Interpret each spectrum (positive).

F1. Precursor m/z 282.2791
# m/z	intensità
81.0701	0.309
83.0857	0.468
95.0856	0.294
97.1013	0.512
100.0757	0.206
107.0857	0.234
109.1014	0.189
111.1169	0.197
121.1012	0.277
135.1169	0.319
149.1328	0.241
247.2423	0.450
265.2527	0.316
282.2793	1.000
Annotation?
Tentatively the lipid FA 18:1 amide (C18H35NO, [M+H]+). tR 10 s.
Assigned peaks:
282.2793 = precursor
265.2527 = C18H33O+
247.2423 = C18H31+
149.1328 = C11H17+
135.1169 = C10H15+
121.1012 = C9H13+
111.1169 = C8H15+
109.1014 = C8H13+
107.0857 = C8H11+
100.0757 = C5H10NO+
97.1013 = C7H13+
95.0856 = C7H11+
83.0857 = C6H11+
81.0701 = C6H9+

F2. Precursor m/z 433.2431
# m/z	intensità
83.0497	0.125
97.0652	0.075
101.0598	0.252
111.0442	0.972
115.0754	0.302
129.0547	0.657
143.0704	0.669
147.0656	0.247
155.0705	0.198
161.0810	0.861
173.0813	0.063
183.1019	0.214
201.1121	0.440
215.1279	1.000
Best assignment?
Likely formula C21H36O9 ([M+H]+, ion C21H37O9+). tR 16 s.
Assigned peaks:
215.1279 = C11H19O4+
201.1121 = C10H17O4+
183.1019 = C10H15O3+
173.0813 = C8H13O4+
161.0810 = C7H13O4+
155.0705 = C8H11O3+
147.0656 = C6H11O4+
143.0704 = C7H11O3+
129.0547 = C6H9O3+
115.0754 = C6H11O2+
111.0442 = C6H7O2+
101.0598 = C5H9O2+
97.0652 = C6H9O+
83.0497 = C5H7O+

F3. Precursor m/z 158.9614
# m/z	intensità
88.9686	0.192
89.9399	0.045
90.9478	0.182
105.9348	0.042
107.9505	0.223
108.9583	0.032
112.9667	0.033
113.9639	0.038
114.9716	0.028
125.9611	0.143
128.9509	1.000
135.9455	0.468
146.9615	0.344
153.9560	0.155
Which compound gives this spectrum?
Likely inorganic or metal-containing ion. tR 31 s.

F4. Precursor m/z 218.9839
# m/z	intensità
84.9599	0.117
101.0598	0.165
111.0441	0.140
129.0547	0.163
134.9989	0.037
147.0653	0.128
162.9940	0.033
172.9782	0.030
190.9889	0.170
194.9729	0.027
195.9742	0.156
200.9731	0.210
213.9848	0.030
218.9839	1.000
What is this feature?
Likely inorganic or metal-containing ion. A better scan would help confirm this. tR 33 s.

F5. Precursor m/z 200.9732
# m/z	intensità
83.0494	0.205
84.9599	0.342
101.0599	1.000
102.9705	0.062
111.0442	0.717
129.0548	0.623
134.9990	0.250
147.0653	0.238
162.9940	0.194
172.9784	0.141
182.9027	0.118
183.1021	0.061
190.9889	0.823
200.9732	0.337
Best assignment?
Reads as calcium adduct ion (CaC8H3NO3+). tR 34 s.

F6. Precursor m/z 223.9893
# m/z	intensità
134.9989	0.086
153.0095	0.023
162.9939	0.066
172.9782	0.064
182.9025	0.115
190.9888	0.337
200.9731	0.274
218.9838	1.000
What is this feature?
Likely metal adduct ion. tR 34 s.

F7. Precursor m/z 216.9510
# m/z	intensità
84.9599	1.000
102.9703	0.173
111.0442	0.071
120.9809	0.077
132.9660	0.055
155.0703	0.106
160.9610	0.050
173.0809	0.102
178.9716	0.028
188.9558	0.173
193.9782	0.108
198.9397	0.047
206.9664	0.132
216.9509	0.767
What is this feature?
Likely inorganic or metal-containing ion. tR 34 s.

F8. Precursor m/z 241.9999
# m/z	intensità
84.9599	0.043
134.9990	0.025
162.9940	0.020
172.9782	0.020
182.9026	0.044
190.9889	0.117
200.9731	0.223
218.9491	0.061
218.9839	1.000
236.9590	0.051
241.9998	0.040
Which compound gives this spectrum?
Likely inorganic or metal-containing ion. tR 35 s.

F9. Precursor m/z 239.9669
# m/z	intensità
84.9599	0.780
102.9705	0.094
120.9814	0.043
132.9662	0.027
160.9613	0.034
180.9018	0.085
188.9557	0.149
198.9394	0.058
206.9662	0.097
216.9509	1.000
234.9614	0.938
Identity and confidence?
Likely inorganic or metal-containing ion. tR 35 s.

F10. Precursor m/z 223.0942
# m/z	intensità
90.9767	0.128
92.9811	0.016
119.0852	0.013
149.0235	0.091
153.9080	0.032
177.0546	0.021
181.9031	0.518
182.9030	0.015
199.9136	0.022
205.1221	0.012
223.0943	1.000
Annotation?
Composition C10H16NaO4+; not identified further. Another ion of the same compound would help confirm this. tR 37 s.

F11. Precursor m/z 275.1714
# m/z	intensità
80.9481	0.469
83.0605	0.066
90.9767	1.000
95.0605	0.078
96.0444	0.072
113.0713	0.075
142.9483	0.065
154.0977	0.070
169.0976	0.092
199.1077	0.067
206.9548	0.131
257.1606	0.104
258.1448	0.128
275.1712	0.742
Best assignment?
Precursor loses NH3 to 258.1448, H2O to 257.1606. Fragments with one fitting formula: 169.0976 C8H13N2O2+, 154.0977 C7H12N3O+, 113.0713 C5H9N2O+, 96.0444 C5H6NO+, 95.0605 C5H7N2+, 83.0605 C4H7N2+. No formula scored well. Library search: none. tR 37 s.

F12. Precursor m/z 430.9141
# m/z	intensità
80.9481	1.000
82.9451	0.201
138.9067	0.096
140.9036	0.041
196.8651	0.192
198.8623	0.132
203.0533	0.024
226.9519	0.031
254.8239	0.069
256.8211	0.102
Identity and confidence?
Likely inorganic or metal-containing ion. tR 38 s.

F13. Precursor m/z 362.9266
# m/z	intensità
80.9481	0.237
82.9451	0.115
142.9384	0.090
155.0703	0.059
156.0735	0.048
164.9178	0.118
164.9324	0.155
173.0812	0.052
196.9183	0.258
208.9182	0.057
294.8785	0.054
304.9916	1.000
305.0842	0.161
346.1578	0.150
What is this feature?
Likely inorganic or metal-containing ion. tR 38 s.

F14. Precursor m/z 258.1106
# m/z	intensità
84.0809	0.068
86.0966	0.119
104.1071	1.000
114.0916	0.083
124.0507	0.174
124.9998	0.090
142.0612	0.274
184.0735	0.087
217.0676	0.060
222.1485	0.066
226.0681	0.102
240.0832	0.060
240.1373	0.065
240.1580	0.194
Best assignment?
Composition C8H21NO6P+; not identified further. A better scan would help confirm this. tR 39 s.
Assigned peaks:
184.0735 = C5H15NO4P+
124.9998 = C2H6O4P+
114.0916 = C6H12NO+
104.1071 = C5H14NO+
86.0966 = C5H12N+
84.0809 = C5H10N+

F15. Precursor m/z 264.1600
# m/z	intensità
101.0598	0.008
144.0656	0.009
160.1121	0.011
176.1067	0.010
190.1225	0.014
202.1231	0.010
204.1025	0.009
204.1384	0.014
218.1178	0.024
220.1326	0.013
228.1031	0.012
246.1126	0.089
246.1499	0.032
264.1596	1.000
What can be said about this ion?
Composition C15H22NO3+; not identified further. tR 40 s.
Assigned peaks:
264.1596 = precursor
246.1499 = C15H20NO2+
220.1326 = C13H18NO2+
218.1178 = C13H16NO2+
204.1384 = C13H18NO+
204.1025 = C12H14NO2+
202.1231 = C13H16NO+
190.1225 = C12H16NO+
176.1067 = C11H14NO+
160.1121 = C11H14N+
144.0656 = C6H10NO3+
101.0598 = C5H9O2+

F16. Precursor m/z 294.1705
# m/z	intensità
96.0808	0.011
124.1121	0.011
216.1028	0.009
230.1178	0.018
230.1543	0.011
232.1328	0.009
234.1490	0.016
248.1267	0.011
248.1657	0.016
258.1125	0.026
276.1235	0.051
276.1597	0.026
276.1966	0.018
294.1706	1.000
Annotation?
Composition C16H24NO4+; not identified further. A better scan would help confirm this. tR 41 s.
Assigned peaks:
294.1706 = precursor
276.1597 = C16H22NO3+
234.1490 = C14H20NO2+
232.1328 = C14H18NO2+
230.1543 = C15H20NO+
230.1178 = C14H16NO2+
216.1028 = C13H14NO2+
124.1121 = C8H14N+
96.0808 = C6H10N+

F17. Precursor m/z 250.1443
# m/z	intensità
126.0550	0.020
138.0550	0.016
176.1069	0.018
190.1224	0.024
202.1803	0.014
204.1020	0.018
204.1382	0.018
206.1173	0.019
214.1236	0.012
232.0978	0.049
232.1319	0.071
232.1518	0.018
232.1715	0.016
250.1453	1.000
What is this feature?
Composition C14H20NO3+; not identified further. tR 41 s.
Assigned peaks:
250.1453 = precursor
214.1236 = C14H16NO+
206.1173 = C12H16NO2+
204.1382 = C13H18NO+
204.1020 = C12H14NO2+
190.1224 = C12H16NO+
176.1069 = C11H14NO+
138.0550 = C7H8NO2+
126.0550 = C6H8NO2+

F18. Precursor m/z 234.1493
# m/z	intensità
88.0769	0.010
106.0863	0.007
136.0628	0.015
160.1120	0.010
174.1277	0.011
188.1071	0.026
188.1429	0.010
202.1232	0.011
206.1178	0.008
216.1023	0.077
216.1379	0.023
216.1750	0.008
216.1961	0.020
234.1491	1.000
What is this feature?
Composition C14H20NO2+; not identified further. tR 41 s.

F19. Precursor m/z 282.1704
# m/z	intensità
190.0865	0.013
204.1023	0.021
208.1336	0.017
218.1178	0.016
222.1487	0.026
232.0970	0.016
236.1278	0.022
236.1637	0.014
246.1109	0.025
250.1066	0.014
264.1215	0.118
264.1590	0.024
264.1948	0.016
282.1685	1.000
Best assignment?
Precursor loses H2O to 264.1590, C2H6O to 236.1278, C2H4O2 to 222.1487. No formula scored well. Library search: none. tR 41 s.

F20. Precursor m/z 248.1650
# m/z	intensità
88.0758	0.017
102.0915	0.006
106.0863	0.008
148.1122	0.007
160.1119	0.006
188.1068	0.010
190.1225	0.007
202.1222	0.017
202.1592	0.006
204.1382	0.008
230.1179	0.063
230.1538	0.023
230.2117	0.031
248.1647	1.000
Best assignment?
Ion formula probably C15H22NO2+. tR 41 s.
Assigned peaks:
248.1647 = precursor
230.1538 = C15H20NO+
204.1382 = C13H18NO+
202.1592 = C14H20N+
202.1222 = C13H16NO+
190.1225 = C12H16NO+
188.1068 = C12H14NO+
160.1119 = C11H14N+
148.1122 = C10H14N+
106.0863 = C4H12NO2+
102.0915 = C5H12NO+
88.0758 = C4H10NO+

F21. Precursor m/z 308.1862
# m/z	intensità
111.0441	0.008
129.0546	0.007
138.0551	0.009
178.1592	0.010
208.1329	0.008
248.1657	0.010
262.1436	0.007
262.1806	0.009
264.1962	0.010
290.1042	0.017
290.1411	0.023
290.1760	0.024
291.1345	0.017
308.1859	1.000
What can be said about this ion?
Ion formula probably C17H26NO4+. A better scan would help confirm this. tR 42 s.
Assigned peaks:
308.1859 = precursor
290.1760 = C17H24NO3+
264.1962 = C16H26NO2+
262.1806 = C16H24NO2+
262.1436 = C15H20NO3+
248.1657 = C15H22NO2+
208.1329 = C12H18NO2+
178.1592 = C12H20N+
138.0551 = C7H8NO2+
129.0546 = C6H9O3+
111.0441 = C6H7O2+

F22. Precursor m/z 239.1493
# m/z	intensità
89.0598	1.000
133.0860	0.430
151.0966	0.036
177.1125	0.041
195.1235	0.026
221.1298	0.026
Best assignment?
Likely pentaethylene glycol, OCCOCCOCCOCCOCCO (C10H22O6, [M+H]+). tR 42 s.
Candidates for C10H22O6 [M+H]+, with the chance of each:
pentaethylene glycol, OCCOCCOCCOCCOCCO (0.90)
something else (0.10)
Assigned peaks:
177.1125 = C8H17O4+
133.0860 = C6H13O3+
89.0598 = C4H9O2+

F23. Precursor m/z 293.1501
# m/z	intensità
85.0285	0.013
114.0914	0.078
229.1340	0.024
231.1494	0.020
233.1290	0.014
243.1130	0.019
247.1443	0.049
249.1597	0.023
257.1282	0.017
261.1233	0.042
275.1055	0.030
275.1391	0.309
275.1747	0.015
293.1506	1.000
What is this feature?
[M+H]+ of C15H20N2O4; best candidate, uncertain: Epiderstatin, CC1CC(C)C(O)=NC1=CC(=O)CC1CC(=O)N=C(O)C1. tR 43 s.
Candidates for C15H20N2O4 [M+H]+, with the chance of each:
Epiderstatin, CC1CC(C)C(O)=NC1=CC(=O)CC1CC(=O)N=C(O)C1 (0.52)
CC1(C)CC(=N)C(=C(O)CC2CC(=O)NC(=O)C2)C(=O)C1 (0.03)
something else (0.45)
Assigned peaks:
293.1506 = precursor
275.1391 = C15H19N2O3+
261.1233 = C14H17N2O3+
257.1282 = C15H17N2O2+
249.1597 = C14H21N2O2+
247.1443 = C14H19N2O2+
243.1130 = C14H15N2O2+
233.1290 = C13H17N2O2+
231.1494 = C14H19N2O+
229.1340 = C14H17N2O+
114.0914 = C6H12NO+
85.0285 = C4H5O2+

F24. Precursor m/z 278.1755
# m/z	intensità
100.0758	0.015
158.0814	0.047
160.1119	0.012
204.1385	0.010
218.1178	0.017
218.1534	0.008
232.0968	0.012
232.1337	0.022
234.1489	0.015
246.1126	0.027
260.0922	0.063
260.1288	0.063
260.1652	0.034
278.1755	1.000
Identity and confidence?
Ion formula probably C16H24NO3+. tR 43 s.
Assigned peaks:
278.1755 = precursor
260.1652 = C16H22NO2+
234.1489 = C14H20NO2+
232.1337 = C14H18NO2+
218.1534 = C14H20NO+
218.1178 = C13H16NO2+
204.1385 = C13H18NO+
160.1119 = C11H14N+
158.0814 = C7H12NO3+
100.0758 = C5H10NO+

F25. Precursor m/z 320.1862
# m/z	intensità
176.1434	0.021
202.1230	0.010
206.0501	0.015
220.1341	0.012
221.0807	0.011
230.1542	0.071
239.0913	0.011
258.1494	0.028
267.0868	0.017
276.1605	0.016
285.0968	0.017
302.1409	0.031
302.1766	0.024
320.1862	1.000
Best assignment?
Ion formula probably C18H26NO4+. tR 43 s.
Assigned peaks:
320.1862 = precursor
276.1605 = C16H22NO3+
258.1494 = C16H20NO2+
230.1542 = C15H20NO+
221.0807 = C12H13O4+
220.1341 = C13H18NO2+
202.1230 = C13H16NO+
176.1434 = C12H18N+

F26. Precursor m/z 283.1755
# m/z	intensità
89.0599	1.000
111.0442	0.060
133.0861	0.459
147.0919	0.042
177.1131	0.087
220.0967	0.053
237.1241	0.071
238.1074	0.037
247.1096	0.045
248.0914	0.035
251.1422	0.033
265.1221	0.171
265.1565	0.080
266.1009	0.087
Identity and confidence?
Fragments with one fitting formula: 133.0861 C6H13O3+, 89.0599 C4H9O2+. Tentative formulas, best first: C12H27O7+ 0.29. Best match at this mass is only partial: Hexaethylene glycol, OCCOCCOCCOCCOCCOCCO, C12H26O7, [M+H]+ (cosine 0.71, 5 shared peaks). tR 43 s.

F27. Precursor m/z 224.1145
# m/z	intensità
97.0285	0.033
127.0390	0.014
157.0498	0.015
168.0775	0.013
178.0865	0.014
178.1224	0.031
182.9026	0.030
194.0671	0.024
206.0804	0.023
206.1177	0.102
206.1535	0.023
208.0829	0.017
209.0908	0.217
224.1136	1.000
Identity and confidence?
Ion formula probably C9H14N5O2+. tR 44 s.
Assigned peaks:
224.1136 = precursor
209.0908 = C8H11N5O2+•
208.0829 = C8H10N5O2+
206.0804 = C9H10N4O2+•
194.0671 = C7H8N5O2+
168.0775 = C7H10N3O2+
97.0285 = C5H5O2+

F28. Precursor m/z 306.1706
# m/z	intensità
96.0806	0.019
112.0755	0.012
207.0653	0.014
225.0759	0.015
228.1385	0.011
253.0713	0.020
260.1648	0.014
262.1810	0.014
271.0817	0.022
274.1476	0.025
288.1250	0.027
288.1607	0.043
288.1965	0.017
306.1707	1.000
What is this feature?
Likely formula C17H23NO4 ([M+H]+, ion C17H24NO4+). tR 44 s.

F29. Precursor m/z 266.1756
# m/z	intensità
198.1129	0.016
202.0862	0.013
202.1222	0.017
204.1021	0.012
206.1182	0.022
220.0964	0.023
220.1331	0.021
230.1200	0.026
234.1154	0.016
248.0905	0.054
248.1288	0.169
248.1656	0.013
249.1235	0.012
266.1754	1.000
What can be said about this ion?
Composition C15H24NO3+; not identified further. A better scan would help confirm this. tR 45 s.

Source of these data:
Source given for the study: environmental samples
Instrument: Q Exactive
Study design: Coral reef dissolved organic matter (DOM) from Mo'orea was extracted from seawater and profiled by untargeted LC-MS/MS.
Setting: coral reef, Mo'orea
Material: seawater DOM (PPL extract)
Method: Q Exactive LC-MS/MS, PPL extract
Title: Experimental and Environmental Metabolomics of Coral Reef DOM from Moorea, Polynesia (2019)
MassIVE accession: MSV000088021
